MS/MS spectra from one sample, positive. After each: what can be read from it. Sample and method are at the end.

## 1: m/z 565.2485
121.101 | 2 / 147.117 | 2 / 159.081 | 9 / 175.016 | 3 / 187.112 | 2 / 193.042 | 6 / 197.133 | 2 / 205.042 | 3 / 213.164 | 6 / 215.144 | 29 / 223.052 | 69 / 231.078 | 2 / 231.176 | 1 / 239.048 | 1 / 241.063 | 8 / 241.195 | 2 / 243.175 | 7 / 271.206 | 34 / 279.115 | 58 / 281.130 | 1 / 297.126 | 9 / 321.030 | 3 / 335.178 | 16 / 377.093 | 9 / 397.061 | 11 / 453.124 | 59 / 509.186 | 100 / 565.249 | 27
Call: Best ion formula, uncertain: C29H43O7P2+. Estimated probability 0.58. Elutes at 719 s.
Peak formulas, by exact mass: 565.249 C29H43O7P2+ precursor; 509.186 C25H35O7P2+ (C4H8 lost); 453.124 C21H27O7P2+; 397.061 C17H19O7P2+; 377.093 C15H23O7P2+; 335.178 C19H28O3P+; 297.126 C15H22O4P+; 279.115 C15H20O3P+; 271.206 C19H27O+; 243.175 C17H23O+; 241.063 C11H14O4P+; 223.052 C11H12O3P+; 215.144 C15H19O+; 213.164 C16H21+; 159.081 C11H11O+

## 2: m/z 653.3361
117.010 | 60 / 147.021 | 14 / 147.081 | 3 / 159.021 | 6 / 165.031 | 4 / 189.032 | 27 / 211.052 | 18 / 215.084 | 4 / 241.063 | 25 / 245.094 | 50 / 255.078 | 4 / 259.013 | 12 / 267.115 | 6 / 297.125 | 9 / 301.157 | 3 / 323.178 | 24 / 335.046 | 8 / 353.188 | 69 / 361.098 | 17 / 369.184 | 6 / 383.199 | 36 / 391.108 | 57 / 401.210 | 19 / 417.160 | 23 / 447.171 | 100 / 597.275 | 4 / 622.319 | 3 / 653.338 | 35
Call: Best ion formula, uncertain: C34H55O8P2+. Estimated probability 0.57. Elutes at 723 s.
Peak formulas, by exact mass: 653.338 C34H55O8P2+ precursor; 447.171 C20H33O7P2+; 417.160 C19H31O6P2+; 391.108 C16H25O7P2+; 383.199 C20H32O5P+; 369.184 C19H30O5P+; 361.098 C15H23O6P2+; 353.188 C19H30O4P+; 335.046 C12H17O7P2+; 323.178 C18H28O3P+; 297.125 C15H22O4P+; 267.115 C14H20O3P+; 259.013 C6H13O7P2+; 245.094 C11H18O4P+; 241.063 C11H14O4P+; 215.084 C10H16O3P+; 211.052 C10H12O3P+; 189.032 C7H10O4P+; 165.031 C5H10O4P+; 159.021 C6H8O3P+; 147.021 C5H8O3P+

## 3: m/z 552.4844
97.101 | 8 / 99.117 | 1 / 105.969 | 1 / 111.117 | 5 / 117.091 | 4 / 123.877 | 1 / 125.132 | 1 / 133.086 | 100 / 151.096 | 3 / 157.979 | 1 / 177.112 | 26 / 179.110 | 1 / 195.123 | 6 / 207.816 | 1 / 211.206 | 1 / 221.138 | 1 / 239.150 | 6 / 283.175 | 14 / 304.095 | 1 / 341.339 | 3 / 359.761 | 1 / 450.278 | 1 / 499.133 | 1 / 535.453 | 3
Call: Tentatively CCCCCCCCCCCCCCCCCCOCCOCCOCCOCCOCCOCCO or a related isomer (C30H62O7, [M+NH4]+). Estimated probability 0.56. Elutes at 779 s.
Peak formulas, by exact mass: 283.175 C12H27O7+; 239.150 C10H23O6+; 195.123 C8H19O5+; 111.117 C8H15+; 97.101 C7H13+
Structure candidates for C30H62O7 [M+NH4]+, most likely first: CCCCCCCCCCCCCCCCCCOCCOCCOCCOCCOCCOCCO 56%; not listed 44%

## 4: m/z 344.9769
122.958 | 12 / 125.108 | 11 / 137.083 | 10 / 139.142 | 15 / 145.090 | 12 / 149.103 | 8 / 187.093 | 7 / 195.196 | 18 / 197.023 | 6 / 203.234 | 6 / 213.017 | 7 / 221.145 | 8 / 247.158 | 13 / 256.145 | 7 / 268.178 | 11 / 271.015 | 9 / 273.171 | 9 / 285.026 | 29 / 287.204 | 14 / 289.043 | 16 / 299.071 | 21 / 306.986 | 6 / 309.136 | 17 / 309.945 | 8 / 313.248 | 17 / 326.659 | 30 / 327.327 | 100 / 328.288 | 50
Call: By mass alone: 137.083 C6H9N4+, 125.108 C7H13N2+. Formula: undetermined. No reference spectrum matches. Elutes at 1117 s.

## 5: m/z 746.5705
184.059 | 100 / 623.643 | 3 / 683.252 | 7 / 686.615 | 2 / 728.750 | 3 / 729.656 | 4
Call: Best ion formula, uncertain: C41H81NO8P+. Elutes at 1166 s.

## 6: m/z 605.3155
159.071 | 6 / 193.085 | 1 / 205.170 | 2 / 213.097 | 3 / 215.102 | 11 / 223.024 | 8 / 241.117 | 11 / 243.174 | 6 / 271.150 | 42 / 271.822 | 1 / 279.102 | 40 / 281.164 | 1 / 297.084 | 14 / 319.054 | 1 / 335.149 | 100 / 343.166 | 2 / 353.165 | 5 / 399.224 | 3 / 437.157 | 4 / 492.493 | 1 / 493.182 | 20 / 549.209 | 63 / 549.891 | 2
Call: Best ion formula, uncertain: C33H51O6P2+. This scan alone may not settle the call. Elutes at 1213 s.

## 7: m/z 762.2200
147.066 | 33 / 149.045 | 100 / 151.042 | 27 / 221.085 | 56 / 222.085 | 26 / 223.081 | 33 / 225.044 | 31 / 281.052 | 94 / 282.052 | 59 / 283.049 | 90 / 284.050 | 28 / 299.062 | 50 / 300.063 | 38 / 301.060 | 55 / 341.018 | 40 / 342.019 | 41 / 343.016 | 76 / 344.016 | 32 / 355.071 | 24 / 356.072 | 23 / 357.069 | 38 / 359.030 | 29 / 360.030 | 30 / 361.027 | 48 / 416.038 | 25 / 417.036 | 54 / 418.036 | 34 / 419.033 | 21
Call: By mass alone: 149.045 C5H9O5+, 147.066 C6H11O4+. Formula: undetermined. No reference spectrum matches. Elutes at 1359 s.

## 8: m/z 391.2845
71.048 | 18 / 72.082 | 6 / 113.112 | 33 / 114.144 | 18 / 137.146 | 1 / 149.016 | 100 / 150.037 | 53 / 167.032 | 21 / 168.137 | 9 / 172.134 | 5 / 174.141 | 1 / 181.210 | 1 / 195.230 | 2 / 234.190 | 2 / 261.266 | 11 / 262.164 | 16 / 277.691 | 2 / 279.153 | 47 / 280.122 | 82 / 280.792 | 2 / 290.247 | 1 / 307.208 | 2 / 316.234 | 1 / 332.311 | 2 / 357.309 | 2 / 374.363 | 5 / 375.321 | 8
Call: Best ion formula, uncertain: C24H39O4+. Some main peaks are unassigned, so the spectrum may be mixed. Elutes at 1594 s.

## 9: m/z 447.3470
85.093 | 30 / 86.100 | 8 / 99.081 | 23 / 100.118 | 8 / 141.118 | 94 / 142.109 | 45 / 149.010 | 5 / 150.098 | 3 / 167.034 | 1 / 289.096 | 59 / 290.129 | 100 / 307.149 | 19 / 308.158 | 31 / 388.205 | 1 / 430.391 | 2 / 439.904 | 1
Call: Best ion formula, uncertain: C28H47O4+. Some main peaks are unassigned, so the spectrum may be mixed. Elutes at 1771 s.

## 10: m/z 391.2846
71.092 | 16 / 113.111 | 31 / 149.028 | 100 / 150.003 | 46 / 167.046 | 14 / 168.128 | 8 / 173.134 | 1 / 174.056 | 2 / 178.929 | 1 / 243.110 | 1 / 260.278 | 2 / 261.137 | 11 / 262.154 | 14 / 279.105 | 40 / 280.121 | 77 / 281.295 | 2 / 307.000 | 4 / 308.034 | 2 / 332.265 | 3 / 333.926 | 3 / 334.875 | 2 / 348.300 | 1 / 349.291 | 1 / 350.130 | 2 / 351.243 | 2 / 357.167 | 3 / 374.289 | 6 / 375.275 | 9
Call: Best ion formula, uncertain: C24H39O4+. Some main peaks are unassigned, so the spectrum may be mixed. Elutes at 1906 s.

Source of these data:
Acquired on: LTQ Velos ETD
Sample metadata: run type: pooled QC; method: lipidomics LC-MS/MS positive mode
Data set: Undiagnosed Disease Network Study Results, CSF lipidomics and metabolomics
